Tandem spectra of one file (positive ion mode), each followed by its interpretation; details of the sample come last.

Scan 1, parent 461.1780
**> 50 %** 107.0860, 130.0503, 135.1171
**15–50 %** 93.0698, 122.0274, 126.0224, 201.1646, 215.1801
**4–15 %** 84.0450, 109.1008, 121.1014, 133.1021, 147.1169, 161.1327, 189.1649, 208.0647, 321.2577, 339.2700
Low-mass fragments fit 161.1327 C12H17+, 147.1169 C11H15+, 135.1171 C10H15+, 133.1021 C10H13+, 130.0503 C5H8NO3+, 121.1014 C9H13+, 109.1008 C8H13+, 107.0860 C8H11+, 93.0698 C7H9+, 84.0450 C4H6NO+. Tentative formulas, best first: C19H29N2O11+, score 0.35; C20H33N2O6S2+, score 0.13. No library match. It comes off at 304 s.

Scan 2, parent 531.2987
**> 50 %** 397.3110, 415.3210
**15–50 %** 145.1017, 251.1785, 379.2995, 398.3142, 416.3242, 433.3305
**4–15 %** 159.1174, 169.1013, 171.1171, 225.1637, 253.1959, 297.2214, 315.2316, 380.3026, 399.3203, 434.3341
Composition C27H47O8S+; not identified further. It comes off at 313 s.

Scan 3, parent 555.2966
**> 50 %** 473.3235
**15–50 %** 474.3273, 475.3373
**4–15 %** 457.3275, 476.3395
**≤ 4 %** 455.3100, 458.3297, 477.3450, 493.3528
[M+Na]+ of C27H48O8S; a weak lead is CC(CCCC(C)(O)COS(=O)(=O)O)C1CCC2C3C(O)CC4CC(O)CCC4(C)C3CC(O)C12C or something close to it. It comes off at 313 s.
Peak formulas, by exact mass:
  473.3235 = C27H46NaO5+ (loss of H2O3S)
  457.3275 = C27H46NaO4+ (loss of H2O4S)

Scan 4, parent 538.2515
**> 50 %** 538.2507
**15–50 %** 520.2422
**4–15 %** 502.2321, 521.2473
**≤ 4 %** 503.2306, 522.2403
Precursor loses H2O to 520.2422, 2 H2O to 502.2321. No confident formula. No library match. It comes off at 321 s.

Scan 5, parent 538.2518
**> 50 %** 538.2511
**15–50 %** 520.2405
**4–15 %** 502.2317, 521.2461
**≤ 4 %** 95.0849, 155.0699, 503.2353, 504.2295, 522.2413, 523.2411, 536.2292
Precursor loses H2O to 520.2405, 2 H2O to 502.2317. Tentative formulas, best first: C23H40NO13+, score 0.74. Top candidate: [M+H]+ of C23H39NO13. Under C23H40NO13+: fragment formulas: 520.2405 C23H38NO12+, 502.2317 C23H36NO11+, 155.0699 C8H11O3+. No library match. It comes off at 325 s.

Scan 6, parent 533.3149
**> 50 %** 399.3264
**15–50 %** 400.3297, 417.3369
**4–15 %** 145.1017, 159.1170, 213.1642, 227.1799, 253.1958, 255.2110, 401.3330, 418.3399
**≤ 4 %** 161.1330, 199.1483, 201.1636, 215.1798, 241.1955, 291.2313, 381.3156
Composition C27H49O8S+; not identified further. It comes off at 332 s.

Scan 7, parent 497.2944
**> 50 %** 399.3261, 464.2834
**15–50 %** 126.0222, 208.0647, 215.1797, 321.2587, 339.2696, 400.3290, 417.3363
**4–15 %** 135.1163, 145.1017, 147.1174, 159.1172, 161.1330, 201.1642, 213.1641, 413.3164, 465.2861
[M+H-2H2O]+ of C27H48O8S; probably 5b-Cyprinol sulfate, CC(CCCC(CO)COS(=O)(=O)O)C1CCC2C3C(O)CC4CC(O)CCC4(C)C3CC(O)C12C or a near isomer. A better scan would help confirm this. It comes off at 334 s.
Peak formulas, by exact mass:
  417.3363 = C27H45O3+ (loss of SO3)
  399.3261 = C27H43O2+ (loss of H2O4S)
  339.2696 = C24H35O+
  321.2587 = C24H33+
  215.1797 = C16H23+
  213.1641 = C16H21+
  201.1642 = C15H21+
  161.1330 = C12H17+
  159.1172 = C12H15+
  147.1174 = C11H15+
  145.1017 = C11H13+
  135.1163 = C10H15+

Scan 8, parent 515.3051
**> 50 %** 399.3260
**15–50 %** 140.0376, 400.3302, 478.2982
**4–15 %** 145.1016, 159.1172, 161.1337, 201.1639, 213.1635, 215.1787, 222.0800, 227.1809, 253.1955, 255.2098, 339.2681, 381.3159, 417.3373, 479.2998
Tentative composition C27H47O7S+. It comes off at 334 s.

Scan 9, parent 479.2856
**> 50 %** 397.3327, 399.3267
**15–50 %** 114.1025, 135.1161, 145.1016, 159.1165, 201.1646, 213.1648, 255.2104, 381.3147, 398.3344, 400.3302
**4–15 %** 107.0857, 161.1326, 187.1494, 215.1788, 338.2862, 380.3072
Ion C27H43O5S+, likely [M+H-2H2O]+ of C27H46O7S; structure open. It comes off at 335 s.
Peak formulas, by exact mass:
  399.3267 = C27H43O2+ (loss of SO3)
  381.3147 = C27H41O+ (loss of H2O4S)
  380.3072 = C27H40O+•
  255.2104 = C19H27+
  215.1788 = C16H23+
  213.1648 = C16H21+
  201.1646 = C15H21+
  187.1494 = C14H19+
  161.1326 = C12H17+
  159.1165 = C12H15+
  145.1016 = C11H13+
  135.1161 = C10H15+
  107.0857 = C8H11+

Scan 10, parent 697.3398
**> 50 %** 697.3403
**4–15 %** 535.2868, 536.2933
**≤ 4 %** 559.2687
Ion C33H54NaO14+, likely [M+Na]+ of C33H54O14; structure open. A better scan would help confirm this. It comes off at 353 s.
Peak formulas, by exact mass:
  697.3403 = precursor
  536.2933 = C27H45NaO9+•
  535.2868 = C27H44NaO9+

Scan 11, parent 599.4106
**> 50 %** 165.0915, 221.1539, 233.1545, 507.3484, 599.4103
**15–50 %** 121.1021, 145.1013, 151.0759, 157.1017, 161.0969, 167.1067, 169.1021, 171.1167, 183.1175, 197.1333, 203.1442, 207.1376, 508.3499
Tentative composition C40H55O4+. It comes off at 365 s.
Peak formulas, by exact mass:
  599.4103 = precursor
  507.3484 = C33H47O4+ (loss of C7H8)
  233.1545 = C15H21O2+
  221.1539 = C14H21O2+
  207.1376 = C13H19O2+
  203.1442 = C14H19O+
  197.1333 = C15H17+
  183.1175 = C14H15+
  171.1167 = C13H15+
  169.1021 = C13H13+
  167.1067 = C10H15O2+
  165.0915 = C10H13O2+
  161.0969 = C11H13O+
  157.1017 = C12H13+
  151.0759 = C9H11O2+
  145.1013 = C11H13+
  121.1021 = C9H13+

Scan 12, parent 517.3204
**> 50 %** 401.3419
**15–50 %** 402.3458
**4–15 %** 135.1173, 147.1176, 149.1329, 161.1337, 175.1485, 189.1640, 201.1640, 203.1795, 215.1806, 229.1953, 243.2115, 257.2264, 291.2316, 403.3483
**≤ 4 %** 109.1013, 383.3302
Ion C27H49O7S+, likely [M+H]+ of C27H48O7S; structure open. It comes off at 367 s.

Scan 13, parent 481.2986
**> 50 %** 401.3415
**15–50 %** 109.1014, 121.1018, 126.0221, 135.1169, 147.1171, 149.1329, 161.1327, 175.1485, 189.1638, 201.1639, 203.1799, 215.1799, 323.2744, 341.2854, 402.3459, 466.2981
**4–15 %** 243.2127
Ion C27H45O5S+, likely [M+H-2H2O]+ of C27H48O7S; structure open. Class: Steroids and steroid derivatives. It comes off at 368 s.
Peak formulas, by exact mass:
  401.3415 = C27H45O2+ (loss of SO3)
  341.2854 = C24H37O+
  323.2744 = C24H35+
  215.1799 = C16H23+
  203.1799 = C15H23+
  201.1639 = C15H21+
  189.1638 = C14H21+
  175.1485 = C13H19+
  161.1327 = C12H17+
  149.1329 = C11H17+
  147.1171 = C11H15+
  135.1169 = C10H15+
  121.1018 = C9H13+
  109.1014 = C8H13+

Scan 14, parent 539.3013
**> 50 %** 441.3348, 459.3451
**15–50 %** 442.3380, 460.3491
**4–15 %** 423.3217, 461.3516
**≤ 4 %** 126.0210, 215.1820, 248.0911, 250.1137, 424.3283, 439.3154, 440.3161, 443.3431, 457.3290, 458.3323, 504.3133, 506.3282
Ion C27H48NaO7S+, likely [M+Na]+ of C27H48O7S; structure open. Class: Steroids and steroid derivatives. A better scan would help confirm this. It comes off at 369 s.
Peak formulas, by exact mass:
  459.3451 = C27H48NaO4+ (loss of SO3)
  441.3348 = C27H46NaO3+ (loss of H2O4S)

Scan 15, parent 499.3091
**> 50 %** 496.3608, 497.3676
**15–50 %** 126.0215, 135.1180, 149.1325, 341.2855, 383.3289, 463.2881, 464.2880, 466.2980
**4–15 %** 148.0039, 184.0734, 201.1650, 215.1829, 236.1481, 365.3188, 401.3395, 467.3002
Tentative composition C27H47O6S+. Some main peaks are unassigned, so the spectrum may be mixed. It comes off at 374 s.

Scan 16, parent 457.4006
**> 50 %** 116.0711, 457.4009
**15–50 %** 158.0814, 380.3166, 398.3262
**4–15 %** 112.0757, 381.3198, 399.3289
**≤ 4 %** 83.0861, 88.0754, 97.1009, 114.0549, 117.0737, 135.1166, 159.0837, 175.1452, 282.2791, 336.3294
Precursor loses C3H9N to 398.3262. Tentative formulas, best first: C26H53N2O4+, score 0.69. Top candidate: [M+H]+ of C26H52N2O4. Under C26H53N2O4+: main product ions: 398.3262 C23H44NO4+, 380.3166 C23H42NO3+, 175.1452 C8H19N2O2+, 158.0814 C7H12NO3+, 116.0711 C5H10NO2+, 114.0549 C5H8NO2+, 112.0757 C6H10NO+, 83.0861 C6H11+. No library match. It comes off at 374 s.

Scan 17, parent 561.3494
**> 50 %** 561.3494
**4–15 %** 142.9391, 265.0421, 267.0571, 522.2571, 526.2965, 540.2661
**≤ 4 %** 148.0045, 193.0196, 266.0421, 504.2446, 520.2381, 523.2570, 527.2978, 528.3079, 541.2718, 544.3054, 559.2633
No confident formula. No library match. It comes off at 375 s.

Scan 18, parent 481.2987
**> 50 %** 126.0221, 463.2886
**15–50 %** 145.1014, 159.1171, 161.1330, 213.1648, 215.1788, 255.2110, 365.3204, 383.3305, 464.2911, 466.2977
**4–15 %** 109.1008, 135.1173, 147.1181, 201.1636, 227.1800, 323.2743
Tentative composition C27H45O5S+. This ion alone may not settle the call. It comes off at 376 s.
Peak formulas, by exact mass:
  463.2886 = C27H43O4S+ (loss of H2O)
  383.3305 = C27H43O+ (loss of H2O4S)
  323.2743 = C24H35+
  255.2110 = C19H27+
  227.1800 = C17H23+
  215.1788 = C16H23+
  213.1648 = C16H21+
  201.1636 = C15H21+
  161.1330 = C12H17+
  159.1171 = C12H15+
  147.1181 = C11H15+
  145.1014 = C11H13+
  135.1173 = C10H15+
  109.1008 = C8H13+

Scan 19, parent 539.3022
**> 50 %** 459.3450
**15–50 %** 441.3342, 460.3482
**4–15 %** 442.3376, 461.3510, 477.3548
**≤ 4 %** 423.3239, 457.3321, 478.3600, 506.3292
Ion C27H48NaO7S+, likely [M+Na]+ of C27H48O7S; structure open. Class: Steroids and steroid derivatives. A better scan would help confirm this. It comes off at 376 s.
Peak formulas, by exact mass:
  459.3450 = C27H48NaO4+ (loss of SO3)
  441.3342 = C27H46NaO3+ (loss of H2O4S)

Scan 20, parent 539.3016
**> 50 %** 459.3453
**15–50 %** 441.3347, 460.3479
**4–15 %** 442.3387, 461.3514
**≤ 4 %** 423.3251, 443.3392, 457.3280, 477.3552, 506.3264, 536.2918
Ion C27H48NaO7S+, likely [M+Na]+ of C27H48O7S; structure open. It comes off at 378 s.
Peak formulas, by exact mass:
  459.3453 = C27H48NaO4+ (loss of SO3)
  441.3347 = C27H46NaO3+ (loss of H2O4S)

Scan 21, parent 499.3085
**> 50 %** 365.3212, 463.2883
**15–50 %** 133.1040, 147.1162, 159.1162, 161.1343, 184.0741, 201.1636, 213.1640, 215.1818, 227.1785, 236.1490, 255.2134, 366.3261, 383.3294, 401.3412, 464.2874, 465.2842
Tentative composition C27H47O6S+. It comes off at 379 s.

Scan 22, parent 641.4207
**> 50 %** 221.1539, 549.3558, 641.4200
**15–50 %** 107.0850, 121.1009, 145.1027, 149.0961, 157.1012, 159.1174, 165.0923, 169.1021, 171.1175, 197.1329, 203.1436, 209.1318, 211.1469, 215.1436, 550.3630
Ion C42H57O5+, likely [M+H]+ of C42H56O5; structure open. A better scan would help confirm this. It comes off at 411 s.
Peak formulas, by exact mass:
  641.4200 = precursor
  549.3558 = C35H49O5+ (loss of C7H8)
  221.1539 = C14H21O2+
  215.1436 = C15H19O+
  209.1318 = C16H17+
  203.1436 = C14H19O+
  197.1329 = C15H17+
  171.1175 = C13H15+
  169.1021 = C13H13+
  165.0923 = C10H13O2+
  159.1174 = C12H15+
  157.1012 = C12H13+
  149.0961 = C10H13O+
  121.1009 = C9H13+
  107.0850 = C8H11+
Candidates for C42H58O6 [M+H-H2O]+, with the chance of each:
  Fucoxanthin, CC(=O)OC1CC(C)(C)C(=C=CC(C)=CC=CC(C)=CC=CC=C(C)C=CC=C(C)C(=O)CC23OC2(C)CC(O)CC3(C)C)C(C)(O)C1, p=0.18
  other, p=0.82

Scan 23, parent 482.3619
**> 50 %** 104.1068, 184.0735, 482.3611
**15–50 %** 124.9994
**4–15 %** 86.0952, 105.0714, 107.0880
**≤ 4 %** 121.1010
Probably LPC O-16:0, C24H52NO6P, as [M+H]+. It comes off at 412 s.
Peak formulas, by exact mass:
  482.3611 = precursor
  184.0735 = C5H15NO4P+
  124.9994 = C2H6O4P+
  104.1068 = C5H14NO+

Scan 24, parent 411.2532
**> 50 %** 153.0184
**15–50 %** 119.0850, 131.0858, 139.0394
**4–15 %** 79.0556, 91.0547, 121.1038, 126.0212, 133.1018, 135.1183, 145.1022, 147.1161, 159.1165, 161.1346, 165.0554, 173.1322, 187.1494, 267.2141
[M+H]+ of C26H34O4; a weak lead is CCC=CCC=CCC=CCC=CCC=CCCCC(=O)c1c(O)cc(O)cc1O or something close to it. It comes off at 422 s.
Peak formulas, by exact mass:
  187.1494 = C14H19+
  173.1322 = C13H17+
  165.0554 = C9H9O3+
  159.1165 = C12H15+
  153.0184 = C7H5O4+
  145.1022 = C11H13+
  139.0394 = C7H7O3+
  133.1018 = C10H13+
  131.0858 = C10H11+
  119.0850 = C9H11+
  91.0547 = C7H7+
Candidates, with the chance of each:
  CCC=CCC=CCC=CCC=CCC=CCCCC(=O)c1c(O)cc(O)cc1O as [M+H]+, p=0.47
  CCCC(O)CC=CCC=CCC=CCC=CCCCC(=O)c1c(O)cc(O)cc1O as [M+H-H2O]+, p=0.03
  other, p=0.50

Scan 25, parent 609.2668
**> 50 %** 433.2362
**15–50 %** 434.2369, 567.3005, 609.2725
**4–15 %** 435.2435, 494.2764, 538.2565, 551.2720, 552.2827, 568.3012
Tentative composition C32H42NaO10+. This ion alone may not settle the call. It comes off at 423 s.
Peak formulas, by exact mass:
  609.2725 = precursor
  433.2362 = C26H34NaO4+

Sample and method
Sample origin: Kyphosus
Acquired on: maXis
Preparation in this study: Digesta homogenized in 50% MeOH/H2O (1:20 w/v), extracted at 4 C, dried, reconstituted with sulfadimethoxine internal standard. Kinetex polar C18 column, water/acetonitrile with 0.1% formic acid, Bruker maXis HD qToF, ESI positive, DDA.
Method: polar C18, ESI positive, DDA, maXis HD
Gut section: midgut 1
Material: gut digesta
Extract: 50% MeOH/H2O
Title: Fishgut Samples from Kona June 2019
Repository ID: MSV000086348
